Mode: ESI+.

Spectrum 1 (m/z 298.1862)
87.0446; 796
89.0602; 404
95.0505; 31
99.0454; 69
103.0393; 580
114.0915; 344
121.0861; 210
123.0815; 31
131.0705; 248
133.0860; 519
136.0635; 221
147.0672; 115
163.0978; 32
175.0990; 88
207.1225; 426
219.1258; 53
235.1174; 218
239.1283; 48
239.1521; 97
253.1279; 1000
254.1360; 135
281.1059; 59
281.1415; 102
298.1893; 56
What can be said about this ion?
The ion is C12H28NO7+. A better scan would help confirm this. Observed at 66 s.
Peak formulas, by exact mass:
  87.0446: C4H7O2+
  89.0602: C4H9O2+
  103.0393: C4H7O3+
  121.0861: C5H13O3+
  131.0705: C6H11O3+
  207.1225: C9H19O5+ (loss of C3H9NO2)
  235.1174: C10H19O6+ (loss of C2H9NO)
  253.1279: C10H21O7+ (loss of C2H7N)
  298.1893: C12H28NO7+ (precursor)

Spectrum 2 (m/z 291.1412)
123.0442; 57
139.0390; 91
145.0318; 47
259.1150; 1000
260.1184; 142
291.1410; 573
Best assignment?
Losses from the precursor: CH4O to 259.1150. Tentative formulas, best first: C17H23O2S+, score 0.24. Observed at 71 s.

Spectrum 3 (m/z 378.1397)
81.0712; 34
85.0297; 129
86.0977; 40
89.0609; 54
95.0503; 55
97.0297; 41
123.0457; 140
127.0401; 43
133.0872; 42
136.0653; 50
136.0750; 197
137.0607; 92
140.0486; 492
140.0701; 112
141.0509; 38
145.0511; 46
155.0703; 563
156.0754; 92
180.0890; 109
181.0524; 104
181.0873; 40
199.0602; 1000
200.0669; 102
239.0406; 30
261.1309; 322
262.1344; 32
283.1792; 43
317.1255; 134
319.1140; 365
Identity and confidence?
[M+NH4]+ of C15H20O10; probably Glucosyringic acid, COc1cc(C(=O)O)cc(OC)c1OC1OC(CO)C(O)C(O)C1O or a near isomer. Class: Tannins. A better scan would help confirm this. Observed at 66 s.
Peak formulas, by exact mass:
  95.0503: C6H7O+
  127.0401: C6H7O3+
  137.0607: C8H9O2+
  155.0703: C8H11O3+
  181.0524: C12H7NO+•
  199.0602: C9H11O5+
  200.0669: C9H12O5+•
Chance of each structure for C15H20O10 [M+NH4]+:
  Glucosyringic acid, COc1cc(C(=O)O)cc(OC)c1OC1OC(CO)C(O)C(O)C1O 32%
  Benzoic acid + 1O, 2MeO, O-Hex, COc1cc(C(=O)OC2OC(CO)C(O)C(O)C2O)cc(OC)c1O 16%
  other 52%

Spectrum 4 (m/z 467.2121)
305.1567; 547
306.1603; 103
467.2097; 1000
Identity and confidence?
C18H36NaO12+; most likely C18H36O12 as [M+Na]+. No structure assigned. Observed at 68 s.
Peak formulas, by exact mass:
  305.1567: C12H26NaO7+
  467.2097: C18H36NaO12+ (precursor)
Chance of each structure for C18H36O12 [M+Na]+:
  OCCOCCOCCOCCOCCOCCOC1OC(CO)C(O)C(O)C1O (in silico) 16%
  other 84%

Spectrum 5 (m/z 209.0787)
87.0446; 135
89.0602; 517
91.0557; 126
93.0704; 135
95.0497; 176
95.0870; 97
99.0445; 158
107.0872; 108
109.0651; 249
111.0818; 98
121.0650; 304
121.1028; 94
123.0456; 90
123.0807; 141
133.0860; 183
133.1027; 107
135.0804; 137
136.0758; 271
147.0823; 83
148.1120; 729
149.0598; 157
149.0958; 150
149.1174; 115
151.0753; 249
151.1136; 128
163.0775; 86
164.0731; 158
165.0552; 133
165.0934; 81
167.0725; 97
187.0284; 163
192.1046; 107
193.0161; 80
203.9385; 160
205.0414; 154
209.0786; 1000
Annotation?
C9H14NaO4+; most likely C9H14O4 as [M+Na]+. No structure assigned. Observed at 67 s.

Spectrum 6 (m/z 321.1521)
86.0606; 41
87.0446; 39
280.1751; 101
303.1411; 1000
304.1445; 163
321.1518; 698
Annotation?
Losses from the precursor: H2O to 303.1411. Tentative formulas, best first: C18H25O3S+, score 0.20. Observed at 71 s.

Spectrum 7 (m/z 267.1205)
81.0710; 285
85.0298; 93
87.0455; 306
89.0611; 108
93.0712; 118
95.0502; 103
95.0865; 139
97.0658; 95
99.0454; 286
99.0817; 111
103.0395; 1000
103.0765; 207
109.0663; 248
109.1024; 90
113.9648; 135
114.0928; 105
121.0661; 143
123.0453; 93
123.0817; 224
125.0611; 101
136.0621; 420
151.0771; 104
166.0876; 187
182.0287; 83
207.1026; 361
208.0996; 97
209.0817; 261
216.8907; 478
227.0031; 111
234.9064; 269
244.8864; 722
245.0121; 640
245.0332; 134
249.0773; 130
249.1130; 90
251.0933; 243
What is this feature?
Low-mass fragments fit 103.0395 C4H7O3+, 97.0658 C6H9O+, 95.0865 C7H11+, 95.0502 C6H7O+. Observed at 68 s.

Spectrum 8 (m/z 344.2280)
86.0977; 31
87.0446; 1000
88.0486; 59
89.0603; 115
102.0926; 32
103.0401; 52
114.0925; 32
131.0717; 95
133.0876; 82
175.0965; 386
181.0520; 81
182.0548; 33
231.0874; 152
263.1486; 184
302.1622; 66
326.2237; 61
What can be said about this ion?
Likely heptaethylene glycol, OCCOCCOCCOCCOCCOCCOCCO (C14H30O8, [M+NH4]+). Class: Organooxygen compounds. Observed at 69 s.
Peak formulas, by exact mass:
  87.0446: C4H7O2+
  89.0603: C4H9O2+ from *CCOCCO
  103.0401: C4H7O3+
  175.0965: C8H15O4+
  263.1486: C12H23O6+ (loss of C2H11NO2)
Chance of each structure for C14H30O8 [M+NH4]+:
  heptaethylene glycol, OCCOCCOCCOCCOCCOCCOCCO 81%
  other 19%

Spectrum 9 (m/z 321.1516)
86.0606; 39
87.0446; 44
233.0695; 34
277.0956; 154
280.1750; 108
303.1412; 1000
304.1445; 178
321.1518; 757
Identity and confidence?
Losses from the precursor: H2O to 303.1412. Tentative formulas, best first: C18H25O3S+, score 0.30. Observed at 66 s.

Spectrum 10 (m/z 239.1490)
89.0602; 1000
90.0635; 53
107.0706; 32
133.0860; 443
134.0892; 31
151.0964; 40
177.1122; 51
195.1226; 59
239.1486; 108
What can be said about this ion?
Likely pentaethylene glycol, OCCOCCOCCOCCOCCO (C10H22O6, [M+H]+). Observed at 69 s.
Peak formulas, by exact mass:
  89.0602: C4H9O2+ from *CCOCCO
  151.0964: C6H15O4+ from *OCCOCCOCCO
  195.1226: C8H19O5+ (loss of C2H4O)
  239.1486: C10H23O6+ (precursor)
Chance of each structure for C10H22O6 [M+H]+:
  pentaethylene glycol, OCCOCCOCCOCCOCCO 89%
  other 11%

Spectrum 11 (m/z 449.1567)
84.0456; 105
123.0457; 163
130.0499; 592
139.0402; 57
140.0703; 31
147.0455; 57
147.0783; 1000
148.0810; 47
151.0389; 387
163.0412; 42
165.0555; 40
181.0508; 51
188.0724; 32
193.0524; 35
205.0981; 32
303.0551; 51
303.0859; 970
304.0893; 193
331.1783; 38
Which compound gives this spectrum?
C21H25N2O9+; most likely C21H24N2O9 as [M+H]+. No structure assigned. Observed at 65 s.
Peak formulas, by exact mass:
  130.0499: C5H8NO3+
  151.0389: C8H7O3+
  181.0508: C9H9O4+
  303.0859: C16H15O6+
Chance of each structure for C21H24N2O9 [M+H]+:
  NC(=O)CCC(NCc1c(O)cc(O)c2c1OC(c1ccc(O)c(O)c1)C(O)C2)C(=O)O (in silico) 15%
  other 85%

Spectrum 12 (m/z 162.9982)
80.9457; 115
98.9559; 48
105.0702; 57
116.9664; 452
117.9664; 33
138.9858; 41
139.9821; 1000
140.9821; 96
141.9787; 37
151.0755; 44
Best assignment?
Likely inorganic or metal-containing ion. Observed at 67 s.

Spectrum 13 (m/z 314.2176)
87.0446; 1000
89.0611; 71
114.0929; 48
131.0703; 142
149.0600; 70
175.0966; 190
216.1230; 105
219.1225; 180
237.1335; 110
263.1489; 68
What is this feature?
Best ion formula, uncertain: C13H32NO7+. This ion alone may not settle the call. Observed at 67 s.
Peak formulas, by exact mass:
  87.0446: C4H7O2+
  131.0703: C6H11O3+
  149.0600: C9H9O2+
  216.1230: C10H18NO4+ (loss of C3H14O3)
  219.1225: C10H19O5+ (loss of C3H13NO2)
  237.1335: C10H21O6+ (loss of C3H11NO)

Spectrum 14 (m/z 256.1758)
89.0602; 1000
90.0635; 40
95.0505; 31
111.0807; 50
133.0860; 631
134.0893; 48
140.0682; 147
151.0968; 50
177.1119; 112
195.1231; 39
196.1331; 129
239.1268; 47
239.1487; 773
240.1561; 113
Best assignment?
Likely pentaethylene glycol, OCCOCCOCCOCCOCCO (C10H22O6, [M+NH4]+). Observed at 70 s.
Peak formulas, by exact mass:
  89.0602: C4H9O2+ from *CCOCCO
  111.0807: C7H11O+
  151.0968: C6H15O4+ from *OCCOCCOCCO
  239.1487: C10H23O6+ (loss of NH3)
Chance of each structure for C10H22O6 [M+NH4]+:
  pentaethylene glycol, OCCOCCOCCOCCOCCO 81%
  other 19%

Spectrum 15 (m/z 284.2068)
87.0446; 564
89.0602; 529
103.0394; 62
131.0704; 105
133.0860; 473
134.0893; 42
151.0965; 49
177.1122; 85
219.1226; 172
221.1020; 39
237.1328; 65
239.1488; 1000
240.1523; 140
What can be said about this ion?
Best ion formula, uncertain: C12H30NO6+. Observed at 69 s.
Peak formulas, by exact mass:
  87.0446: C4H7O2+
  89.0602: C4H9O2+
  103.0394: C4H7O3+
  131.0704: C6H11O3+
  151.0965: C6H15O4+
  239.1488: C10H23O6+ (loss of C2H7N)
Chance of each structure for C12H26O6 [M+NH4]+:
  3,6,9,12,15-Pentaoxaheptadecan-1-ol, CCOCCOCCOCCOCCOCCO 18%
  CCOC(COCCOCCOCCO)OCC (in silico) 3%
  other 79%

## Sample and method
Listed for the study as a whole: Homo sapiens, environmental samples
Mass spectrometer: Orbitrap (Q-Exactive)
Preparation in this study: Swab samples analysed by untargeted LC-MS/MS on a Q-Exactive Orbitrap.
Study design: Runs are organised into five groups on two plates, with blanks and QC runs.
Material: swab
